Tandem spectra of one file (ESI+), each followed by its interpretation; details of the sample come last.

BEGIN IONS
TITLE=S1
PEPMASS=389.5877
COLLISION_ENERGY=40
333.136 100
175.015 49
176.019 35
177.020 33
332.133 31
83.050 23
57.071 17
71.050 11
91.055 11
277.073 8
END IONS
By mass alone: 91.055 C7H7+, 83.050 C5H7O+, 71.050 C4H7O+, 57.071 C4H9+. The spectrum may be mixed. It comes off at 45 s.

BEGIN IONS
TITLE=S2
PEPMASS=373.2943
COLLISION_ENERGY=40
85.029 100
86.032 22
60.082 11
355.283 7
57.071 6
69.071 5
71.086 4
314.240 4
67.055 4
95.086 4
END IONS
Tentative composition C21H41O5+. This ion alone may not settle the call. (p = 0.68) The spectrum may be mixed. It comes off at 62 s.
Peak formulas, by exact mass: 57.071 C4H9+; 69.071 C5H9+; 71.086 C5H11+; 85.029 C4H5O2+; 355.283 C21H39O4+

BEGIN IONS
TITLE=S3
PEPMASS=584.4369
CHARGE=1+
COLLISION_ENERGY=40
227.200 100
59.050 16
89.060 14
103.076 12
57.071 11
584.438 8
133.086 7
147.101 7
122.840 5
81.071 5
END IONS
Likely CCCCCCCCCCCC(=O)OCCOCCOCCOCCOCCOCCOCCOCCOC or a close isomer (C29H58O10, [M+NH4]+). Class: Fatty Acyls. (p = 0.70). It comes off at 70 s.
Chance of each structure for C29H58O10 [M+NH4]+: CCCCCCCCCCCC(=O)OCCOCCOCCOCCOCCOCCOCCOCCOC: 0.70; something else: 0.30
Peak formulas, by exact mass: 57.071 C4H9+; 59.050 C3H7O+; 81.071 C6H9+; 89.060 C4H9O2+; 103.076 C5H11O2+; 133.086 C6H13O3+; 227.200 C14H27O2+; 584.438 C29H62NO10+ (precursor)

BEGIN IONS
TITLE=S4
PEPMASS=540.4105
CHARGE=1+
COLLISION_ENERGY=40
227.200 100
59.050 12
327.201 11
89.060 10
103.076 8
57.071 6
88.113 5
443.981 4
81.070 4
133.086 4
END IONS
[M+NH4]+ of C27H54O9; a weak lead is CCCCCCCCCCCC(=O)OCCOCCOCCOCCOCCOCCOCCOC or something close to it. Class: Fatty Acyls. (p = 0.68). It comes off at 72 s.
Chance of each structure for C27H54O9 [M+NH4]+: CCCCCCCCCCCC(=O)OCCOCCOCCOCCOCCOCCOCCOC: 0.68; something else: 0.32
Peak formulas, by exact mass: 57.071 C4H9+; 59.050 C3H7O+; 81.070 C6H9+; 89.060 C4H9O2+; 103.076 C5H11O2+; 227.200 C14H27O2+; 327.201 C14H31O8+

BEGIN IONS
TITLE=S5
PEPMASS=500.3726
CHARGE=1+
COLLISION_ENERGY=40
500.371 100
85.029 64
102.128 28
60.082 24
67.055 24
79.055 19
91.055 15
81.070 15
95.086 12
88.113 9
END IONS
Candidate ion formulas, none certain: C31H50NO4+ (score 0.88, explains 95%). If right, neutral C31H49NO4, [M+H]+. Under C31H50NO4+: fragment formulas: 102.128 C6H16N+, 95.086 C7H11+, 91.055 C7H7+, 88.113 C5H14N+, 85.029 C4H5O2+, 81.070 C6H9+, 79.055 C6H7+, 67.055 C5H7+, 60.082 C3H10N+. It comes off at 74 s.

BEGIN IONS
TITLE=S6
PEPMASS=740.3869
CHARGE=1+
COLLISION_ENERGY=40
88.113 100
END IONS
By mass alone: 88.113 C5H14N+. Candidate ion formulas, none certain: C30H62NO19+ (score 0.22, explains 75%); C37H58NO14+ (score 0.11, explains 75%). It comes off at 129 s.

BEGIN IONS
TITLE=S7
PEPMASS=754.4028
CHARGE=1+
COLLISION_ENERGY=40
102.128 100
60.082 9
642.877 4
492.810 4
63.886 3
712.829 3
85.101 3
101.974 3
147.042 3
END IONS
By mass alone: 102.128 C6H16N+, 60.082 C3H10N+. It comes off at 130 s.

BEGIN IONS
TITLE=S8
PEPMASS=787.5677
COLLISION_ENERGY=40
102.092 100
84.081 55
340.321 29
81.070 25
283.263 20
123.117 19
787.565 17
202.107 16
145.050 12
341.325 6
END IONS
By mass alone: 123.117 C9H15+, 84.081 C5H10N+, 81.070 C6H9+. It comes off at 353 s.

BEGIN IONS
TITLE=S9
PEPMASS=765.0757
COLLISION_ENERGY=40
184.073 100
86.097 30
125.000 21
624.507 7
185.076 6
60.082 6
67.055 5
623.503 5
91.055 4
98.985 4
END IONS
By mass alone: 86.097 C5H12N+, 67.055 C5H7+, 60.082 C3H10N+. The spectrum may be mixed. It comes off at 380 s.

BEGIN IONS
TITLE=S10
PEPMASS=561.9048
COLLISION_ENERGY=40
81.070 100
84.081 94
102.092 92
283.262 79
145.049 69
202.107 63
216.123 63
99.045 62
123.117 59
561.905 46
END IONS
By mass alone: 123.117 C9H15+, 99.045 C5H7O2+, 84.081 C5H10N+, 81.070 C6H9+. It comes off at 382 s.

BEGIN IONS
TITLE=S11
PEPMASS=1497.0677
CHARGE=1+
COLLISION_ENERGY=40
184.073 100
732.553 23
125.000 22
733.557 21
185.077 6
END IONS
Likely the lipid PE 36:4 (C41H74NO8P, [2M+NH4]+). This ion alone may not settle the call. (p = 0.80). It comes off at 408 s.
Peak formulas, by exact mass: 125.000 C2H6O4P+

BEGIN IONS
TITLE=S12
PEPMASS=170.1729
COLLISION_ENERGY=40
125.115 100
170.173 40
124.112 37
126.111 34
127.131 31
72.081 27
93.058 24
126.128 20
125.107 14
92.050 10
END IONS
Composition C10H21N2+; not identified further. What was isolated is the M+1 isotope of that ion. It comes off at 426 s.

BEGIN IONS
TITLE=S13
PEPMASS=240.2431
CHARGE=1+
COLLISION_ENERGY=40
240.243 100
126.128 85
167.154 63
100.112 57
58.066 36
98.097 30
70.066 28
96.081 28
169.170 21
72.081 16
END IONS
By mass alone: 169.170 C10H21N2+, 167.154 C10H19N2+, 126.128 C8H16N+, 100.112 C6H14N+, 98.097 C6H12N+, 96.081 C6H10N+, 72.081 C4H10N+, 70.066 C4H8N+, 58.066 C3H8N+. It comes off at 434 s.

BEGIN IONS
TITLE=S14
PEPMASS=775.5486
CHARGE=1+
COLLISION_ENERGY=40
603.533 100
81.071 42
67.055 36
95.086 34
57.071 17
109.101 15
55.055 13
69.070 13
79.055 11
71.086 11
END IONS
Tentative composition C42H80O10P+. Class: Glycerophospholipids. (p = 0.86). It comes off at 443 s.
Peak formulas, by exact mass: 55.055 C4H7+; 57.071 C4H9+; 67.055 C5H7+; 69.070 C5H9+; 71.086 C5H11+; 79.055 C6H7+; 81.071 C6H9+; 95.086 C7H11+; 109.101 C8H13+

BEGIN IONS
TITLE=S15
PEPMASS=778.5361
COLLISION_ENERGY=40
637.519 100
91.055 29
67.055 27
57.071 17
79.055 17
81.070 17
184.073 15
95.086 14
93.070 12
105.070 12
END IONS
Composition C44H77NO8P+; not identified further. Class: Glycerophospholipids. (p = 1.00). It comes off at 463 s.
Peak formulas, by exact mass: 57.071 C4H9+; 67.055 C5H7+; 79.055 C6H7+; 81.070 C6H9+; 91.055 C7H7+; 93.070 C7H9+; 95.086 C7H11+; 105.070 C8H9+; 184.073 C5H15NO4P+

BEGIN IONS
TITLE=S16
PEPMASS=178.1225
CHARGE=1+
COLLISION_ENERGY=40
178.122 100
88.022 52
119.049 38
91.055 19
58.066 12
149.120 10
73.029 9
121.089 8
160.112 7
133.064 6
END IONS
Composition C11H16NO+; not identified further. (p = 1.00) The spectrum may be mixed. It comes off at 490 s.
Chance of each structure for C11H16NO [M]+: trimethyl(phenacyl)azanium, C[N+](C)(C)CC(=O)c1ccccc1: 0.29; trimethyl-(2-oxo-1-phenylethyl)azanium, C[N+](C)(C)C(C=O)c1ccccc1: 0.06; (4-formylphenyl)methyl-trimethylazanium, C[N+](C)(C)Cc1ccc(C=O)cc1: 0.05; something else: 0.60
Peak formulas, by exact mass: 58.066 C3H8N+; 91.055 C7H7+; 119.049 C8H7O+; 121.089 C8H11N+•; 149.120 C10H15N+•; 160.112 C11H14N+; 178.122 C11H16NO+ (precursor)

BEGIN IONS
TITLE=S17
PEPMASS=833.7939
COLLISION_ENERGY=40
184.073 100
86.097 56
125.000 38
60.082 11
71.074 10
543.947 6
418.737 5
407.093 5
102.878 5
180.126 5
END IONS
By mass alone: 86.097 C5H12N+, 60.082 C3H10N+. The spectrum may be mixed. It comes off at 506 s.

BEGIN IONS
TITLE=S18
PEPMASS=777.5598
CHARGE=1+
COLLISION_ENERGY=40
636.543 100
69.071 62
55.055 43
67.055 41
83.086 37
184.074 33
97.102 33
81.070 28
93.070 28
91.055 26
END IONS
Tentative composition C45H79NO7P+. What was isolated is the M+1 isotope of that ion. (p = 0.51). It comes off at 506 s.

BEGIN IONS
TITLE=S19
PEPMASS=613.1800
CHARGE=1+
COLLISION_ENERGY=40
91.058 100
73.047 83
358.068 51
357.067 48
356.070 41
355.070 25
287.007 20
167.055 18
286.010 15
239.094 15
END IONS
Unassigned. It comes off at 528 s.

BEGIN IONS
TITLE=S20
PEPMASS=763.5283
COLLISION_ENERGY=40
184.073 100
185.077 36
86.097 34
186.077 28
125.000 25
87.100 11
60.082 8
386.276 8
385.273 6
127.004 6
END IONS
By mass alone: 86.097 C5H12N+, 60.082 C3H10N+. The spectrum may be mixed. It comes off at 540 s.

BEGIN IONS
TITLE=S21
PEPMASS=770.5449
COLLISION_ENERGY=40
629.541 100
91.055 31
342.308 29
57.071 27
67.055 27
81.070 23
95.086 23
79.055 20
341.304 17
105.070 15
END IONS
By mass alone: 105.070 C8H9+, 95.086 C7H11+, 91.055 C7H7+, 81.070 C6H9+, 79.055 C6H7+, 67.055 C5H7+, 57.071 C4H9+. It comes off at 584 s.

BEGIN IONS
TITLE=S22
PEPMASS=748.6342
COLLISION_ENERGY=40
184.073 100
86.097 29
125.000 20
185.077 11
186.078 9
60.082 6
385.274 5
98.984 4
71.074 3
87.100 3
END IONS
Tentative composition C41H87N3O6P+. This ion alone may not settle the call. (p = 0.84) The spectrum may be mixed. It comes off at 586 s.
Peak formulas, by exact mass: 60.082 C3H10N+; 86.097 C5H12N+; 125.000 C2H6O4P+

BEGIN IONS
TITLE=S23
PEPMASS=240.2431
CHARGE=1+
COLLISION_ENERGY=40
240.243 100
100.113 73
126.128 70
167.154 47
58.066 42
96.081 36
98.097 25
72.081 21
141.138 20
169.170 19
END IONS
Candidate ion formulas, none certain: C14H30N3+ (score 0.89, explains 91%). If right, neutral C14H29N3, [M+H]+. Under C14H30N3+: fragments: 169.170 C10H21N2+, 167.154 C10H19N2+, 141.138 C8H17N2+, 126.128 C8H16N+, 100.113 C6H14N+, 98.097 C6H12N+, 96.081 C6H10N+, 72.081 C4H10N+, 58.066 C3H8N+. It comes off at 603 s.

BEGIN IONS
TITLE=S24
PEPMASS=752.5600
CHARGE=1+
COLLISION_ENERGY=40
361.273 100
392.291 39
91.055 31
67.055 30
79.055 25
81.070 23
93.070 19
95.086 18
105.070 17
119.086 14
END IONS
Composition C43H79NO7P+; not identified further. (p = 0.99). It comes off at 666 s.
Peak formulas, by exact mass: 67.055 C5H7+; 79.055 C6H7+; 81.070 C6H9+; 91.055 C7H7+; 93.070 C7H9+; 95.086 C7H11+; 105.070 C8H9+; 119.086 C9H11+; 392.291 C24H40O4+•

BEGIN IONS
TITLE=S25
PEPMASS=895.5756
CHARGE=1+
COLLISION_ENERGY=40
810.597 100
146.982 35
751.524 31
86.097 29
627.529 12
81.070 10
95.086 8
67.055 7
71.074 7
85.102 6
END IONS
By mass alone: 95.086 C7H11+, 86.097 C5H12N+, 85.102 C6H13+, 81.070 C6H9+, 67.055 C5H7+. It comes off at 717 s.

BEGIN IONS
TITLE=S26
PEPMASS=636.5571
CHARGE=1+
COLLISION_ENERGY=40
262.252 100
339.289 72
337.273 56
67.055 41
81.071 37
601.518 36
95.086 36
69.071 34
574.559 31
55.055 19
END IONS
Composition C39H74NO5+; not identified further. (p = 1.00). It comes off at 754 s.
Peak formulas, by exact mass: 55.055 C4H7+; 67.055 C5H7+; 69.071 C5H9+; 81.071 C6H9+; 95.086 C7H11+; 337.273 C21H37O3+; 339.289 C21H39O3+; 574.559 C38H72NO2+; 601.518 C39H69O4+

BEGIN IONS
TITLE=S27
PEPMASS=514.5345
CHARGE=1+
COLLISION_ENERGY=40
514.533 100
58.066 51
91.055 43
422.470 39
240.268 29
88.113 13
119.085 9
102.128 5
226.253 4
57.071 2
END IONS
By mass alone: 119.085 C9H11+, 102.128 C6H16N+, 91.055 C7H7+, 88.113 C5H14N+, 58.066 C3H8N+. It comes off at 802 s.

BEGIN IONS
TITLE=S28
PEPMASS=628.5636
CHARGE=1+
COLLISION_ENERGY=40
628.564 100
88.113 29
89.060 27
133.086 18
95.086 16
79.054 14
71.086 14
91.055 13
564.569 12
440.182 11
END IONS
Tentatively the lipid Cer 39:2;O2 (C39H75NO3, [M+Na]+). This ion alone may not settle the call. (p = 0.58). It comes off at 802 s.
Peak formulas, by exact mass: 71.086 C5H11+; 79.054 C6H7+; 88.113 C5H14N+; 91.055 C7H7+; 95.086 C7H11+; 628.564 C39H75NNaO3+ (precursor)

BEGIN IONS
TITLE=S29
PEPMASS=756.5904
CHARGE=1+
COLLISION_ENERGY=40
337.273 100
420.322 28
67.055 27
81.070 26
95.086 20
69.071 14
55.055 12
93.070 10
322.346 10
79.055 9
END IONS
Composition C43H83NO7P+; not identified further. It comes off at 810 s.

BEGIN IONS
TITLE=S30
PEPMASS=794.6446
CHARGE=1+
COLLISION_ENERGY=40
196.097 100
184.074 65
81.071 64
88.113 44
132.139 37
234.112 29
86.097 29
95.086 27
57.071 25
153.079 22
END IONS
By mass alone: 132.139 C7H18NO+, 95.086 C7H11+, 88.113 C5H14N+, 86.097 C5H12N+, 81.071 C6H9+, 57.071 C4H9+. It comes off at 897 s.

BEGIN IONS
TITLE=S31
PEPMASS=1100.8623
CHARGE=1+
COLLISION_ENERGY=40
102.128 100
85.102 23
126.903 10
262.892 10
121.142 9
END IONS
By mass alone: 102.128 C6H16N+, 85.102 C6H13+. It comes off at 902 s.

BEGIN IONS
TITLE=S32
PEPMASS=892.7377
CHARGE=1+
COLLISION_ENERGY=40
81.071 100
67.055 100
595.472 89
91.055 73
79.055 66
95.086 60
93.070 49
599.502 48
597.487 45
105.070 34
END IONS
Composition C57H98NO6+; not identified further. Class: Glycerolipids. This scan alone may not settle the call. (p = 0.98). It comes off at 905 s.
Peak formulas, by exact mass: 67.055 C5H7+; 79.055 C6H7+; 81.071 C6H9+; 91.055 C7H7+; 93.070 C7H9+; 95.086 C7H11+; 105.070 C8H9+; 595.472 C39H63O4+; 597.487 C39H65O4+; 599.502 C39H67O4+

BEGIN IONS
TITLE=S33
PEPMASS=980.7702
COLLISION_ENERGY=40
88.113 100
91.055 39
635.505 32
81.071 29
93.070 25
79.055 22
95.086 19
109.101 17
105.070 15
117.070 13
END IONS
Tentative composition C62H103NNaO6+. This ion alone may not settle the call. (p = 0.69). It comes off at 908 s.
Peak formulas, by exact mass: 79.055 C6H7+; 81.071 C6H9+; 88.113 C5H14N+; 91.055 C7H7+; 93.070 C7H9+; 95.086 C7H11+; 105.070 C8H9+; 109.101 C8H13+; 117.070 C9H9+

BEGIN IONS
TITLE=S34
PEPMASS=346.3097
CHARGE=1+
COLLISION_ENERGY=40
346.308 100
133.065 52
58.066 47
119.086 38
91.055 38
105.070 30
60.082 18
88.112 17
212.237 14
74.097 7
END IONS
Candidate ion formulas, none certain: C23H40NO+ (score 0.94, explains 88%). If right, neutral C23H39NO, [M+H]+. Under C23H40NO+: peaks explained: 212.237 C14H30N+, 133.065 C9H9O+, 119.086 C9H11+, 105.070 C8H9+, 91.055 C7H7+, 88.112 C5H14N+, 74.097 C4H12N+, 60.082 C3H10N+, 58.066 C3H8N+. The spectrum may be mixed. It comes off at 910 s.

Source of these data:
Species: Mus musculus
Instrument: Thermo Q Exactive Plus Orbitrap
Method: positive ion mode, reversed phase C18
Treatment: transverse aortic constriction
Genotype: Fgf21 floxed control (wild type)
Time: 3 days post-surgery
Material: heart
Sample metadata: timepoint: 3 Days
Data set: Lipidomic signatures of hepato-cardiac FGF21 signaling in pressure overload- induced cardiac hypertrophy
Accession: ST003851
